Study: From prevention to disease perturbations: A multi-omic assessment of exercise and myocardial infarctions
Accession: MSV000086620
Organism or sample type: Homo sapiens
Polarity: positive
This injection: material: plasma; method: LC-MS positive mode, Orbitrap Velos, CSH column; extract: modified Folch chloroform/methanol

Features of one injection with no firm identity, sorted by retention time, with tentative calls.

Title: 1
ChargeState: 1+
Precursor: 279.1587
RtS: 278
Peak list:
pic 149.023 / 100 "C8H5O3+";
pic 222.120 / 10;
pic 223.123 / 9
Interpretation: Likely formula C16H22O4 ([M+H]+, ion C16H23O4+). Class: Benzene and substituted derivatives. (p = 0.97).
Chance of each structure for C16H22O4 [M+H]+: Dibutyl phthalate, CCCCOC(=O)c1ccccc1C(=O)OCCCC 30%; Diisobutyl phthalate, CC(C)COC(=O)c1ccccc1C(=O)OCC(C)C 7%; MEHP, CCCCC(CC)COC(=O)c1ccccc1C(=O)O 5%; none of these 58%

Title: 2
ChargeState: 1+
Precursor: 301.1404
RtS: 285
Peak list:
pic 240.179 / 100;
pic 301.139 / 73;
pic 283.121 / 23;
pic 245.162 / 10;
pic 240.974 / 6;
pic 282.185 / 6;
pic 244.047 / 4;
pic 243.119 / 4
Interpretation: Best ion formula, uncertain: C16H22NaO4+. Another ion of the same compound would help confirm this.

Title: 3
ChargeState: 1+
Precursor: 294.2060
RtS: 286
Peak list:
pic 221.117 / 100 "C13H17O3+ (loss of C4H11N)";
pic 294.206 / 45 "C17H28NO3+ precursor";
pic 203.106 / 36;
pic 238.144 / 19 "C13H20NO3+ (loss of C4H8)";
pic 161.096 / 14 "C11H13O+";
pic 277.180 / 7 "C17H25O3+ (loss of NH3)";
pic 175.111 / 4
Interpretation: Composition C17H28NO3+; not identified further. This scan alone may not settle the call. (p = 0.96)

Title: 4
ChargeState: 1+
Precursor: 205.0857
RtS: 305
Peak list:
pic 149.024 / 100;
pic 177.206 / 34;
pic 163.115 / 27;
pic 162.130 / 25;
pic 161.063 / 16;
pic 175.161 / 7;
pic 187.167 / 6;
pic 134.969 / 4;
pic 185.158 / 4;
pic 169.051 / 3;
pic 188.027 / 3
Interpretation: Best ion formula, uncertain: C12H13O3+. This scan alone may not settle the call. Much of the strong signal is not assigned to this ion.

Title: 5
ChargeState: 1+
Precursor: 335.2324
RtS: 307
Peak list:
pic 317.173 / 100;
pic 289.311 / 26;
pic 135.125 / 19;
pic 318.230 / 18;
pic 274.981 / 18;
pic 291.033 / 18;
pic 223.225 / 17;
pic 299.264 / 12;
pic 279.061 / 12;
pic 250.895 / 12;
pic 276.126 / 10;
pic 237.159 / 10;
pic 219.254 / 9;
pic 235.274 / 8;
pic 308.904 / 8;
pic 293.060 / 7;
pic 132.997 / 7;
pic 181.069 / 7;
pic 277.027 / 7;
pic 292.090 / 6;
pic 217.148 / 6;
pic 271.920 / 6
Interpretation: Best ion formula, uncertain: C19H31N2O3+. This scan alone may not settle the call. Much of the strong signal is not assigned to this ion.

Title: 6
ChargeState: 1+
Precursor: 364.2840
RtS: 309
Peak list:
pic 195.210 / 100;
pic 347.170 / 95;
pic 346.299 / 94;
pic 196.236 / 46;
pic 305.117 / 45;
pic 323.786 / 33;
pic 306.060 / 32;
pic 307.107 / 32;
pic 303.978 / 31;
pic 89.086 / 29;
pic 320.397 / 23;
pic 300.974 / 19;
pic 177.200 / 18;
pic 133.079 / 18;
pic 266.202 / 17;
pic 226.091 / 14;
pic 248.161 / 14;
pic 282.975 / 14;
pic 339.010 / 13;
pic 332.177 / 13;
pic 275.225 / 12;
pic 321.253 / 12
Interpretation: Best ion formula, uncertain: C22H38NO3+. Much of the strong signal is not assigned to this ion.

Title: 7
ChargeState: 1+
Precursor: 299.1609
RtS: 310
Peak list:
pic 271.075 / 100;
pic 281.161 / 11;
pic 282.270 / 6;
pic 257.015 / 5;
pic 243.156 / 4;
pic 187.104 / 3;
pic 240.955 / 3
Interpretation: Composition C17H24NaO3+; not identified further. Another ion of the same compound would help confirm this. Much of the strong signal is not assigned to this ion.

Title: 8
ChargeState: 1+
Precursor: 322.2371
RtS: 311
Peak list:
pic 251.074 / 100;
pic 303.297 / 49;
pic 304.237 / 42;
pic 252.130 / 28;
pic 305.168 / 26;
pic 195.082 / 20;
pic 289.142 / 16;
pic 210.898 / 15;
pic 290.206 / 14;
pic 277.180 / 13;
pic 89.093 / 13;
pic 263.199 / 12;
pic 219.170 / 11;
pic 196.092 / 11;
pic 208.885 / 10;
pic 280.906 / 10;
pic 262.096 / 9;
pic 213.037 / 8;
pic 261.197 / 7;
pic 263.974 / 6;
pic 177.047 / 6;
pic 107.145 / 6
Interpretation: Best ion formula, uncertain: C19H32NO3+. Much of the strong signal is not assigned to this ion.

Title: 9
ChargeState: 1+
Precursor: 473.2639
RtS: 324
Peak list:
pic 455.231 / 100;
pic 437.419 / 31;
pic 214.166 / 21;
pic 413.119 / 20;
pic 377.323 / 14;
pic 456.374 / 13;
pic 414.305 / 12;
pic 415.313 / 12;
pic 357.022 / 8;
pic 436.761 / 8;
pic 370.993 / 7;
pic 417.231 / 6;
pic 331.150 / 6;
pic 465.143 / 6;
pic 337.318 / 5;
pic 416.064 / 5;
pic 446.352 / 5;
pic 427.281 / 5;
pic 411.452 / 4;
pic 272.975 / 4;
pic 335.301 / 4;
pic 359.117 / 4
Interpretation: Best ion formula, uncertain: C26H37N2O6+. This scan alone may not settle the call.

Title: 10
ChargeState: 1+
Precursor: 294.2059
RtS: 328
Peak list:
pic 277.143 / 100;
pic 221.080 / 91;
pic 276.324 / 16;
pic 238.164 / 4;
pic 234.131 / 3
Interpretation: Best ion formula, uncertain: C17H28NO3+. This scan alone may not settle the call. Much of the strong signal is not assigned to this ion.

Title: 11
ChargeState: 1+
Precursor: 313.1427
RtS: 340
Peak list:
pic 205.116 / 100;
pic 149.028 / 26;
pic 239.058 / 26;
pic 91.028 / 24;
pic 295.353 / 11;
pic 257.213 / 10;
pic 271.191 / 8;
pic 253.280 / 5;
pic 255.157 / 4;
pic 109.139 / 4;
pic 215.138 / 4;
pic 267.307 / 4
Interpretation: Composition C19H21O4+; not identified further. This scan alone may not settle the call. Much of the strong signal is not assigned to this ion.

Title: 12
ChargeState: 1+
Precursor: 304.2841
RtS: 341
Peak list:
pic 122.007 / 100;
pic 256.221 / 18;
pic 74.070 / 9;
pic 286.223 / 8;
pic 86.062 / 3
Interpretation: Composition C17H38NO3+; not identified further. This scan alone may not settle the call. Much of the strong signal is not assigned to this ion.

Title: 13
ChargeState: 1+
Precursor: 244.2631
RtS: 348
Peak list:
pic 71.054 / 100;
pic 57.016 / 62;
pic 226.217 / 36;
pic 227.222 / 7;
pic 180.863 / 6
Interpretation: Best ion formula, uncertain: C15H34NO+. This scan alone may not settle the call. Much of the strong signal is not assigned to this ion.

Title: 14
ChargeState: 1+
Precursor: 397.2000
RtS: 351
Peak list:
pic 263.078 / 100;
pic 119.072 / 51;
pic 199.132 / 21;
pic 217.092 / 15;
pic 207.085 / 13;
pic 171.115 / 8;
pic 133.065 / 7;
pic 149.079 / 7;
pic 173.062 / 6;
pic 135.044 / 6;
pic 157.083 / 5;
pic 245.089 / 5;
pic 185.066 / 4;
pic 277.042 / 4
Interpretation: Composition C24H29O5+; not identified further. This scan alone may not settle the call. Much of the strong signal is not assigned to this ion.

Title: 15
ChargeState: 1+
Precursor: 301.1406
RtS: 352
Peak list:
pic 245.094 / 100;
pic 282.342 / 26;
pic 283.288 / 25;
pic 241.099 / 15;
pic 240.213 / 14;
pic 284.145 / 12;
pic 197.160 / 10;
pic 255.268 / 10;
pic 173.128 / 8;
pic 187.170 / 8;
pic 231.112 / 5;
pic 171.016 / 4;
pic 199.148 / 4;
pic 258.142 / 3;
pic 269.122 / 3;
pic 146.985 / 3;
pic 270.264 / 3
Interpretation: Best ion formula, uncertain: C16H22NaO4+. This scan alone may not settle the call.

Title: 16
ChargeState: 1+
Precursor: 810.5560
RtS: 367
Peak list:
pic 133.086 / 100 "C6H13O3+";
pic 291.232 / 85 "C19H31O2+";
pic 247.206 / 76 "C17H27O+";
pic 177.112 / 23 "C8H17O4+";
pic 147.080 / 19 "C10H11O+";
pic 121.065 / 17 "C8H9O+";
pic 165.091 / 16 "C10H13O2+";
pic 131.070 / 10 "C6H11O3+";
pic 149.096 / 10 "C10H13O+";
pic 273.221 / 9 "C19H29O+";
pic 163.112 / 7 "C11H15O+";
pic 191.107 / 6 "C12H15O2+";
pic 175.097 / 6 "C8H15O4+";
pic 209.117 / 6 "C12H17O3+";
pic 193.123 / 6 "C12H17O2+";
pic 289.252 / 5 "C20H33O+";
pic 117.091 / 4;
pic 135.080 / 4;
pic 211.133 / 4;
pic 431.216 / 3
Interpretation: Tentatively CCCCCCCCCc1ccc(OCCOCCOCCOCCOCCOCCOCCOCCOCCOCCOCCOCCOCCO)cc1 or a related isomer (C41H76O14, [M+NH4]+). Class: Phenol ethers. (p = 0.53).
Chance of each structure for C41H76O14 [M+NH4]+: CCCCCCCCCc1ccc(OCCOCCOCCOCCOCCOCCOCCOCCOCCOCCOCCOCCOCCO)cc1 38%; CCC(C)CCC(CC)c1ccc(OCCOCCOCCOCCOCCOCCOCCOCCOCCOCCOCCOCCOCCO)cc1 6%; CCCCCCC(C)(C)c1ccc(OCCOCCOCCOCCOCCOCCOCCOCCOCCOCCOCCOCCOCCO)cc1 5%; CCCCCC(C)(CC)c1ccc(OCCOCCOCCOCCOCCOCCOCCOCCOCCOCCOCCOCCOCCO)cc1 4%; none of these 47%

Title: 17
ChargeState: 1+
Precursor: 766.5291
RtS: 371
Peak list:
pic 133.086 / 100 "C6H13O3+";
pic 291.232 / 85 "C19H31O2+";
pic 247.206 / 71 "C17H27O+";
pic 177.112 / 23 "C8H17O4+";
pic 165.091 / 19 "C10H13O2+";
pic 147.081 / 18 "C10H11O+";
pic 121.065 / 17 "C8H9O+";
pic 131.070 / 10 "C6H11O3+";
pic 149.096 / 10 "C10H13O+";
pic 273.221 / 9 "C19H29O+";
pic 292.235 / 8;
pic 209.117 / 7 "C12H17O3+";
pic 191.107 / 6 "C12H15O2+";
pic 175.097 / 6 "C8H15O4+";
pic 163.112 / 6 "C11H15O+";
pic 248.209 / 5;
pic 193.122 / 5 "C12H17O2+";
pic 289.253 / 5 "C20H33O+";
pic 135.080 / 4 "C9H11O+";
pic 335.258 / 4;
pic 117.091 / 3
Interpretation: Tentatively CCCCCCCCCc1ccc(OCCOCCOCCOCCOCCOCCOCCOCCOCCOCCOCCOCCO)cc1 or a related isomer (C39H72O13, [M+NH4]+). Class: Phenol ethers. (p = 0.53).
Chance of each structure for C39H72O13 [M+NH4]+: CCCCCCCCCc1ccc(OCCOCCOCCOCCOCCOCCOCCOCCOCCOCCOCCOCCO)cc1 36%; CCC(C)CCC(CC)c1ccc(OCCOCCOCCOCCOCCOCCOCCOCCOCCOCCOCCOCCO)cc1 4%; CCCCCCC(C)(C)c1ccc(OCCOCCOCCOCCOCCOCCOCCOCCOCCOCCOCCOCCO)cc1 3%; none of these 57%

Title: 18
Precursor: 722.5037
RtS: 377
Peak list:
pic 133.086 / 100 "C6H13O3+";
pic 291.232 / 83 "C19H31O2+";
pic 247.206 / 44 "C17H27O+";
pic 177.112 / 31 "C8H17O4+";
pic 165.091 / 17 "C10H13O2+";
pic 147.080 / 11 "C10H11O+";
pic 131.070 / 10 "C6H11O3+";
pic 121.065 / 10 "C8H9O+";
pic 273.221 / 10 "C19H29O+";
pic 335.258 / 9 "C21H35O3+";
pic 209.117 / 9 "C12H17O3+";
pic 175.096 / 8 "C8H15O4+";
pic 191.107 / 7 "C12H15O2+";
pic 221.138 / 6 "C10H21O5+";
pic 149.096 / 6 "C10H13O+";
pic 317.247 / 5 "C21H33O2+";
pic 289.253 / 5 "C20H33O+";
pic 705.479 / 5 "C37H69O12+ (loss of NH3)";
pic 722.505 / 4 "C37H72NO12+ precursor";
pic 211.133 / 4 "C12H19O3+";
pic 193.122 / 4 "C12H17O2+";
pic 163.112 / 4
Interpretation: Tentatively CCCCCCCCCc1ccc(OCCOCCOCCOCCOCCOCCOCCOCCOCCOCCOCCO)cc1 or a related isomer (C37H68O12, [M+NH4]+). Class: Phenol ethers. (p = 0.53).
Chance of each structure for C37H68O12 [M+NH4]+: CCCCCCCCCc1ccc(OCCOCCOCCOCCOCCOCCOCCOCCOCCOCCOCCO)cc1 39%; CCCCCCC(C)(C)c1ccc(OCCOCCOCCOCCOCCOCCOCCOCCOCCOCCOCCO)cc1 5%; CCC(C)CCC(CC)c1ccc(OCCOCCOCCOCCOCCOCCOCCOCCOCCOCCOCCO)cc1 5%; CCCCCC(C)(CC)c1ccc(OCCOCCOCCOCCOCCOCCOCCOCCOCCOCCOCCO)cc1 4%; none of these 47%

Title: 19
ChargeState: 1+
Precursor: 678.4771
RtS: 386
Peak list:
pic 133.086 / 100 "C6H13O3+";
pic 291.232 / 80 "C19H31O2+";
pic 247.206 / 56 "C17H27O+";
pic 177.112 / 22 "C8H17O4+";
pic 165.091 / 22 "C10H13O2+";
pic 121.065 / 20 "C8H9O+";
pic 147.080 / 15 "C10H11O+";
pic 149.096 / 9 "C10H13O+";
pic 131.070 / 8 "C6H11O3+";
pic 209.117 / 8 "C12H17O3+";
pic 273.221 / 8 "C19H29O+";
pic 184.073 / 7;
pic 163.112 / 6 "C11H15O+";
pic 191.107 / 5 "C12H15O2+";
pic 193.123 / 5 "C12H17O2+";
pic 335.258 / 4 "C21H35O3+";
pic 175.096 / 4 "C8H15O4+";
pic 135.080 / 4;
pic 289.252 / 4;
pic 221.139 / 3
Interpretation: Tentatively CCCCCCCCCc1ccc(OCCOCCOCCOCCOCCOCCOCCOCCOCCOCCO)cc1 or a related isomer (C35H64O11, [M+NH4]+). Class: Phenol ethers. (p = 0.53).
Chance of each structure for C35H64O11 [M+NH4]+: CCCCCCCCCc1ccc(OCCOCCOCCOCCOCCOCCOCCOCCOCCOCCO)cc1 34%; CC(C)CC(C)CC(C)c1ccc(OCCOCCOCCOCCOCCOCCOCCOCCOCCOCCO)cc1 6%; CCC(C)CCC(CC)c1ccc(OCCOCCOCCOCCOCCOCCOCCOCCOCCOCCO)cc1 6%; CCCCCCC(C)(C)c1ccc(OCCOCCOCCOCCOCCOCCOCCOCCOCCOCCO)cc1 4%; CC(C)CCCCCCc1ccc(OCCOCCOCCOCCOCCOCCOCCOCCOCCOCCO)cc1 3%; none of these 47%

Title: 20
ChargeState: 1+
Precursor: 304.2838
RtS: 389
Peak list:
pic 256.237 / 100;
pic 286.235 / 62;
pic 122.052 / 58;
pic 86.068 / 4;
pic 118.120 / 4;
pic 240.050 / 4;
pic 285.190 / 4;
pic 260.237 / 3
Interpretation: Best ion formula, uncertain: C17H38NO3+. This scan alone may not settle the call. Much of the strong signal is not assigned to this ion.

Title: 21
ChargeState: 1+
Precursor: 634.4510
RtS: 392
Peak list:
pic 133.086 / 100 "C6H13O3+";
pic 291.232 / 87 "C19H31O2+";
pic 247.206 / 55 "C17H27O+";
pic 165.091 / 26 "C10H13O2+";
pic 121.065 / 24 "C8H9O+";
pic 177.112 / 22 "C8H17O4+";
pic 147.080 / 15 "C10H11O+";
pic 209.117 / 11 "C12H17O3+";
pic 149.096 / 8 "C10H13O+";
pic 273.221 / 8 "C19H29O+";
pic 131.070 / 5 "C6H11O3+";
pic 191.107 / 5 "C12H15O2+";
pic 335.257 / 5 "C21H35O3+";
pic 163.112 / 5 "C11H15O+";
pic 135.080 / 4 "C9H11O+";
pic 221.139 / 3;
pic 193.122 / 3
Interpretation: [M+NH4]+ of C33H60O10; best candidate, uncertain: Nonoxynol-9, CCCCCCCCCc1ccc(OCCOCCOCCOCCOCCOCCOCCOCCOCCO)cc1. Class: Phenol ethers. (p = 0.52).
Chance of each structure for C33H60O10 [M+NH4]+: Nonoxynol-9, CCCCCCCCCc1ccc(OCCOCCOCCOCCOCCOCCOCCOCCOCCO)cc1 52%; CCC(C)CCC(CC)c1ccc(OCCOCCOCCOCCOCCOCCOCCOCCOCCO)cc1 7%; CCC(C)CC(C)(CC)c1ccc(OCCOCCOCCOCCOCCOCCOCCOCCOCCO)cc1 6%; CCCCCCC(C)(C)c1ccc(OCCOCCOCCOCCOCCOCCOCCOCCOCCO)cc1 5%; none of these 30%

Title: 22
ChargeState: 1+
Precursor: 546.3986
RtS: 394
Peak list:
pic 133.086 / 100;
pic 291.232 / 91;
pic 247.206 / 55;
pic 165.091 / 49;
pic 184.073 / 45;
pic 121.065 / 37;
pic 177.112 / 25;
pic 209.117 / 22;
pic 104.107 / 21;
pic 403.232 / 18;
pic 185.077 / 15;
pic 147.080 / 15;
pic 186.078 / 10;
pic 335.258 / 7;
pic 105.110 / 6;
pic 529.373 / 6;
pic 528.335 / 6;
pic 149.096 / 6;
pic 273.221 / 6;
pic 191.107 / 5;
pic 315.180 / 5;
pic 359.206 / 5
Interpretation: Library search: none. Tentative formulas, best first: C29H56NO8+ (84% of fragment height). Assuming C29H56NO8+: main product ions: 529.373 C29H53O8+, 403.232 C20H35O8+, 359.206 C18H31O7+, 315.180 C16H27O6+, 291.232 C19H31O2+, 273.221 C19H29O+, 247.206 C17H27O+, 209.117 C12H17O3+, 191.107 C12H15O2+, 165.091 C10H13O2+, 149.096 C10H13O+, 147.080 C10H11O+, 121.065 C8H9O+.
